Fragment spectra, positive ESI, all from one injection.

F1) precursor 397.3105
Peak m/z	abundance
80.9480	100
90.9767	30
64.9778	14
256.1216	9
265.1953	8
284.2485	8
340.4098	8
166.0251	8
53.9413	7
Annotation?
The ion is C27H41O2+. A better scan would help confirm this. Some main peaks are unassigned, so the spectrum may be mixed. Observed at 238 s.

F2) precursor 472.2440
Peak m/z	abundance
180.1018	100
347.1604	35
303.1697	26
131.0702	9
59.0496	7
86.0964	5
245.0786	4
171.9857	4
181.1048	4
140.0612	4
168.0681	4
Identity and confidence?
Low-mass fragments fit 131.0702 C6H11O3+, 86.0964 C5H12N+, 59.0496 C3H7O+. No confident formula. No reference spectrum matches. Observed at 227 s.

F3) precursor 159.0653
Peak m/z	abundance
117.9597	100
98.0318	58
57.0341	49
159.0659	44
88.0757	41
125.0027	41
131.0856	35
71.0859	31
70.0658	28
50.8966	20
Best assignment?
Low-mass fragments fit 71.0859 C5H11+, 57.0341 C3H5O+. No confident formula. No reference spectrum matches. Observed at 237 s.

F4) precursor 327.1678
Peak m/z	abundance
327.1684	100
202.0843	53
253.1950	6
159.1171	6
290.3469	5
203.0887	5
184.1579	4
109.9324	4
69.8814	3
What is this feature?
Likely formula C17H24N2O3 ([M+Na]+, ion C17H24N2NaO3+). A better scan would help confirm this. (p = 0.77). Observed at 237 s.
Fragment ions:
m/z 159.1171 C12H15+
m/z 202.0843 C10H13NNaO2+
m/z 327.1684 C17H24N2NaO3+ (precursor)

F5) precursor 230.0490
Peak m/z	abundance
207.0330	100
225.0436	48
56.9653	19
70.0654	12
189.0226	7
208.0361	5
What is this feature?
Likely siloxane background ion. (p = 0.95). Observed at 220 s.

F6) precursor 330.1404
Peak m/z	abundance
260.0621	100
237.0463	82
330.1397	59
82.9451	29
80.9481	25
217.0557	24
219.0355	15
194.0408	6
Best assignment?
The ion is C12H20N5O6+. This ion alone may not settle the call. Observed at 241 s.

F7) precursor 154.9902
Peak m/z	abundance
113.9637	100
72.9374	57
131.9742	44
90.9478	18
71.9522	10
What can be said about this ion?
Likely inorganic or metal-containing ion. (p = 0.80). Observed at 226 s.

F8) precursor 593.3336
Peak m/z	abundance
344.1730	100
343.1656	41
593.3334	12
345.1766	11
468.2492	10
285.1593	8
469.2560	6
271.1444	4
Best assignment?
Likely formula C33H44N4O6 ([M+H]+, ion C33H45N4O6+). (p = 0.74). Observed at 231 s.
Fragment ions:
m/z 271.1444 C16H19N2O2+
m/z 285.1593 C17H21N2O2+
m/z 343.1656 C19H23N2O4+
m/z 344.1730 C19H24N2O4+•
m/z 468.2492 C26H34N3O5+
m/z 593.3334 C33H45N4O6+ (precursor)
Chance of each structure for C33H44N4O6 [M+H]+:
16% CCC1=C(C)C(Cc2[nH]c(C=C3N=C(CC4NC(=O)C(C)C4CC)C(C)=C3CCC(=O)O)c(CCC(=O)O)c2C)NC1=O (in silico)
84% none of these

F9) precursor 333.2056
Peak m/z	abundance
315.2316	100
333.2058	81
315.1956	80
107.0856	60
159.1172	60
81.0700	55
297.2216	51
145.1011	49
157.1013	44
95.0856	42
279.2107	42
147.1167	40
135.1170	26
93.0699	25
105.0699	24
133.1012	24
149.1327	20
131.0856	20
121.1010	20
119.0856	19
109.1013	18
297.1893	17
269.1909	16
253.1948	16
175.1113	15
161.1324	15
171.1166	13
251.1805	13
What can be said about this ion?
Best ion formula, uncertain: C20H29O4+. (p = 0.76). Observed at 238 s.
Fragment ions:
m/z 81.0700 C6H9+
m/z 93.0699 C7H9+
m/z 95.0856 C7H11+
m/z 105.0699 C8H9+
m/z 107.0856 C8H11+
m/z 109.1013 C8H13+
m/z 119.0856 C9H11+
m/z 121.1010 C9H13+
m/z 131.0856 C10H11+
m/z 133.1012 C10H13+
m/z 135.1170 C10H15+
m/z 145.1011 C11H13+
m/z 147.1167 C11H15+
m/z 149.1327 C11H17+
m/z 157.1013 C12H13+
m/z 159.1172 C12H15+
m/z 161.1324 C12H17+
m/z 171.1166 C13H15+
m/z 175.1113 C12H15O+
m/z 251.1805 C19H23+ (loss of CH6O4)
m/z 253.1948 C19H25+ (loss of CH4O4)
m/z 269.1909 C19H25O+ (loss of CH2O2 + H2O)
m/z 315.1956 C20H27O3+ (loss of H2O)
m/z 333.2058 C20H29O4+ (precursor)

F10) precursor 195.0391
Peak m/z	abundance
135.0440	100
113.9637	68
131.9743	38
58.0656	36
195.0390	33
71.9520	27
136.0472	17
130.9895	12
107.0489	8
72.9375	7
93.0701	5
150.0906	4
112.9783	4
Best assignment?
No confident formula. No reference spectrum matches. Observed at 221 s.

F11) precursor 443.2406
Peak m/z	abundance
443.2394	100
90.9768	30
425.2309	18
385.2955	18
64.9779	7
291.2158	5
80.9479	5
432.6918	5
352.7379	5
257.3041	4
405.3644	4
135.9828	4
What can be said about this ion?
Best ion formula, uncertain: C24H36NaO6+. A better scan would help confirm this. Observed at 238 s.

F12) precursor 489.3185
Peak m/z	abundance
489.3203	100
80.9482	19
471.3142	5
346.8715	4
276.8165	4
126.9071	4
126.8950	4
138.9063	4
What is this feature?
Best ion formula, uncertain: C29H45O6+. A better scan would help confirm this. Observed at 239 s.

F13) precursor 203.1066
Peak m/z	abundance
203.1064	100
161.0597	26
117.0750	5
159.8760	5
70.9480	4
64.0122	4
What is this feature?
Likely formula C13H14O2 ([M+H]+, ion C13H15O2+). (p = 0.77). Observed at 223 s.
Fragment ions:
m/z 161.0597 C10H9O2+ (loss of C3H6)
m/z 203.1064 C13H15O2+ (precursor)

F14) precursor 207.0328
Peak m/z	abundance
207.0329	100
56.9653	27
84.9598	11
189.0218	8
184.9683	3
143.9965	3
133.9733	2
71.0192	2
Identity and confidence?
Likely inorganic or metal-containing ion. (p = 0.80). Observed at 220 s.

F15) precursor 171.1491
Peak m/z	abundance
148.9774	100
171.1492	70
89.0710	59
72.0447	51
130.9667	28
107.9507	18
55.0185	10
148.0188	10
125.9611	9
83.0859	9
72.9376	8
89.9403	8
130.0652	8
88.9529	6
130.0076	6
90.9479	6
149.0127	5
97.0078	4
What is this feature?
Best ion formula, uncertain: C9H19N2O+. Observed at 224 s.

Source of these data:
Species: Rattus
Mass spectrometer: Q Exactive
Preparation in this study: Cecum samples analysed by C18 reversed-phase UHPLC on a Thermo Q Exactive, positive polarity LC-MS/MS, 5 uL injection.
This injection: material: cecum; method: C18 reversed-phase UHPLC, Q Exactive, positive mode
Data set: SEED - Rat Cecum
MassIVE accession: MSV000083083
